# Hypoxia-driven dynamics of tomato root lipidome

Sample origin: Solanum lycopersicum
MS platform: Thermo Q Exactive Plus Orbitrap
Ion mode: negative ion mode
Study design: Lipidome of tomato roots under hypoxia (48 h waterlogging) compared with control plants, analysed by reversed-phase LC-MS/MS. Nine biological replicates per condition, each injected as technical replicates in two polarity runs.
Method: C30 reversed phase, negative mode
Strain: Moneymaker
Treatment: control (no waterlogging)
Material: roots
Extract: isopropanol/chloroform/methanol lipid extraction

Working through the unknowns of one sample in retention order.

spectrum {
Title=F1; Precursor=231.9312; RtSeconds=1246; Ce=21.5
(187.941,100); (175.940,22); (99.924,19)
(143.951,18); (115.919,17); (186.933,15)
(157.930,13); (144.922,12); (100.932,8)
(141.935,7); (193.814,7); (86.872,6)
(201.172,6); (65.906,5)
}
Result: Reads as inorganic or metal-containing ion. Confidence 0.80.

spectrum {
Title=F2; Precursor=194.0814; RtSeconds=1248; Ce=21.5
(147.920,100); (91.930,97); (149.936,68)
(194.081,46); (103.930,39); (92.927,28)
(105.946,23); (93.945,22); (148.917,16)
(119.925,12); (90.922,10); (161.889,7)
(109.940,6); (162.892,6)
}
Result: Reads as inorganic or metal-containing ion. Confidence 0.80. The spectrum may be mixed.

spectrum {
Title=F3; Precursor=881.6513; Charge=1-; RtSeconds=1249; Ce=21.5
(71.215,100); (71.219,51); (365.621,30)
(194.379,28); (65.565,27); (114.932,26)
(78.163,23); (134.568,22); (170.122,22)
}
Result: Tentative composition C54H89O9-. A better scan would help confirm this. Some main peaks are unassigned, so the spectrum may be mixed.

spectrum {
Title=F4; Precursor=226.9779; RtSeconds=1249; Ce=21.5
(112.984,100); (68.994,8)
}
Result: Reads as inorganic or metal-containing ion. A better scan would help confirm this. Confidence 0.77.

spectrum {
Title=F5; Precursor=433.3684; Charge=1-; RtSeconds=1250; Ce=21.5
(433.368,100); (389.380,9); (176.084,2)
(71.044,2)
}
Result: Ion C28H49O3-, likely [M-H]- of C28H50O3; structure open.

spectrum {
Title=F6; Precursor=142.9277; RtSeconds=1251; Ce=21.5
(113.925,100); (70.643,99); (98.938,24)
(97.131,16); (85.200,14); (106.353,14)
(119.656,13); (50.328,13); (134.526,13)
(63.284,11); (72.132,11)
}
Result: Reads as inorganic or metal-containing ion. A better scan would help confirm this. Confidence 0.78.

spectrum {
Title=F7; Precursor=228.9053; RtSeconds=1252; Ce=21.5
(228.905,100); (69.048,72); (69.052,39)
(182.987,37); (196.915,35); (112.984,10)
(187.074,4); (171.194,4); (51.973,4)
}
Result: Reads as inorganic or metal-containing ion. Confidence 0.80.

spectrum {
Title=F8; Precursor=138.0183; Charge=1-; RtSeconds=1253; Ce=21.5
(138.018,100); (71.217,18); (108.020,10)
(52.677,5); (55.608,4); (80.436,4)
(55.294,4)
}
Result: Reads as inorganic or metal-containing ion. A better scan would help confirm this. Confidence 0.78.

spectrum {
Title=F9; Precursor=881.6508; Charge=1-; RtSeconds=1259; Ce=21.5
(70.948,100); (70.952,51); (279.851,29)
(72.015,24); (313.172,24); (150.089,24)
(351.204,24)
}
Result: Tentative composition C54H89O9-. A better scan would help confirm this. Some main peaks are unassigned, so the spectrum may be mixed.

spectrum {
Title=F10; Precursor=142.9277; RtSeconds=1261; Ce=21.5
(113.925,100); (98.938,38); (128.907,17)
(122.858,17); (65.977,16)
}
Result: Reads as inorganic or metal-containing ion. Confidence 0.65.

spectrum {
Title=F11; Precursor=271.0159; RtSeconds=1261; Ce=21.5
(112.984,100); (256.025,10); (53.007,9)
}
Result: Reads as inorganic or metal-containing ion. A better scan would help confirm this. Confidence 0.78.

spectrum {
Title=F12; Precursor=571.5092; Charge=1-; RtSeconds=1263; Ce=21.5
(571.509,100) "C38H67O3- (precursor)"; (527.520,10) "C37H67O- (loss of CO2)"; (126.040,1)
(82.954,1); (181.900,1); (112.983,1)
}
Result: Tentative composition C38H67O3-. A better scan would help confirm this. Confidence 0.80.

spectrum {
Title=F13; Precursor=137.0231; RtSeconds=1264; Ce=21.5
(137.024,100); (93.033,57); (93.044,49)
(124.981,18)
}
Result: Reads as inorganic or metal-containing ion. A better scan would help confirm this. Confidence 0.78. The spectrum may be mixed.

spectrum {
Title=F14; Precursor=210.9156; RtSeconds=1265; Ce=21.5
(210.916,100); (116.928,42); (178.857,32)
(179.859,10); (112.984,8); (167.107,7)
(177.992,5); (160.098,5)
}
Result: Reads as inorganic or metal-containing ion. Confidence 0.80.

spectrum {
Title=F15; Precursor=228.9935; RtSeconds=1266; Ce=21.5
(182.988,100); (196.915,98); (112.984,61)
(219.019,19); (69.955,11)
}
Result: Tentative composition C4H3F6O4-. This ion alone may not settle the call. The spectrum may be mixed.

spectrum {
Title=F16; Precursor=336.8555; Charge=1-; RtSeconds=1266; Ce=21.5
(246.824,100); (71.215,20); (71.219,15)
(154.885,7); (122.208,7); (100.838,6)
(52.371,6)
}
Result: Reads as inorganic or metal-containing ion. A better scan would help confirm this. Confidence 0.78.

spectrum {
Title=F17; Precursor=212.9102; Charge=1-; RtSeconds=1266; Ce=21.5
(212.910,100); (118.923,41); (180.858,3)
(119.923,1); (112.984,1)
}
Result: Reads as inorganic or metal-containing ion. Confidence 0.80.

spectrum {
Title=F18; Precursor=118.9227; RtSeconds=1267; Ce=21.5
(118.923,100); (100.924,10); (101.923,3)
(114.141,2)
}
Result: Reads as inorganic or metal-containing ion. A better scan would help confirm this. Confidence 0.78. The spectrum may be mixed.

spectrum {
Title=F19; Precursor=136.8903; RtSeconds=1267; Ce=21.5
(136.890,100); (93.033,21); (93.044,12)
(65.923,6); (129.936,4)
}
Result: Reads as inorganic or metal-containing ion. A better scan would help confirm this. Confidence 0.78.

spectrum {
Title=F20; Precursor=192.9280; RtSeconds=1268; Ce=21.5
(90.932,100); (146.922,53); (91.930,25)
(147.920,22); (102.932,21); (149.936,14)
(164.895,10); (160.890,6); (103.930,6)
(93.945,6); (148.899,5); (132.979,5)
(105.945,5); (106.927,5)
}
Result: Reads as inorganic or metal-containing ion. Confidence 0.80.

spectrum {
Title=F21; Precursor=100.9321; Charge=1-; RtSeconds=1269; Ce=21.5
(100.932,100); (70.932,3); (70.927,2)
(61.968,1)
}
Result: Reads as inorganic or metal-containing ion. Confidence 0.80.

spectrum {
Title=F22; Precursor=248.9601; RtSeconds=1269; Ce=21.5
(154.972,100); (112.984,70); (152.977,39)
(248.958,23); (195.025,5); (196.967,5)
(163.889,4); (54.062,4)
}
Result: Reads as inorganic or metal-containing ion. Confidence 0.80.

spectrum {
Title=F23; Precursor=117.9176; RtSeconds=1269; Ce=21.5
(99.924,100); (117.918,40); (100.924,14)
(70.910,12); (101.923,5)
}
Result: Reads as inorganic or metal-containing ion. A better scan would help confirm this. Confidence 0.78. The spectrum may be mixed.

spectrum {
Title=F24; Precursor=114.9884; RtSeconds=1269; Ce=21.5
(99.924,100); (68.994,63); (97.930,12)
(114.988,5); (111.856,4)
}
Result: Reads as inorganic or metal-containing ion. A better scan would help confirm this. Confidence 0.78. The spectrum may be mixed.

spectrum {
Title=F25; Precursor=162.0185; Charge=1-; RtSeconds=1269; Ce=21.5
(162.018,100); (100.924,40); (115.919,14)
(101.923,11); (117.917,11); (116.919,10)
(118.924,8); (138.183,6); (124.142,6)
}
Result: Reads as inorganic or metal-containing ion. Confidence 0.80.

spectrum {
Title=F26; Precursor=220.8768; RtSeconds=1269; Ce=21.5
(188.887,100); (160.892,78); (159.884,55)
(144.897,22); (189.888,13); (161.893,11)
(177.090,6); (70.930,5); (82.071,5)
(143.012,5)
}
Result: Reads as inorganic or metal-containing ion. Confidence 0.80.

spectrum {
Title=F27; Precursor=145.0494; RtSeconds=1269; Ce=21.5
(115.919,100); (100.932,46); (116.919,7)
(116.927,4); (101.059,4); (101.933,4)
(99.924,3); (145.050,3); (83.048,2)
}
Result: Reads as inorganic or metal-containing ion. Confidence 0.80. The spectrum may be mixed.

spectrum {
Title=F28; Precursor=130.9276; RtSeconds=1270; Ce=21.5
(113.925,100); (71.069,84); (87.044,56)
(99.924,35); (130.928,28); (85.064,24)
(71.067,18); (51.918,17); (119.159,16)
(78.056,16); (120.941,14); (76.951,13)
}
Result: Reads as inorganic or metal-containing ion. Confidence 0.80. The spectrum may be mixed.

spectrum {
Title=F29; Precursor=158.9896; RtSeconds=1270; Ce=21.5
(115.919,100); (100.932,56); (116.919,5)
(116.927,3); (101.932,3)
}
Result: Reads as inorganic or metal-containing ion. Confidence 0.80. The spectrum may be mixed.
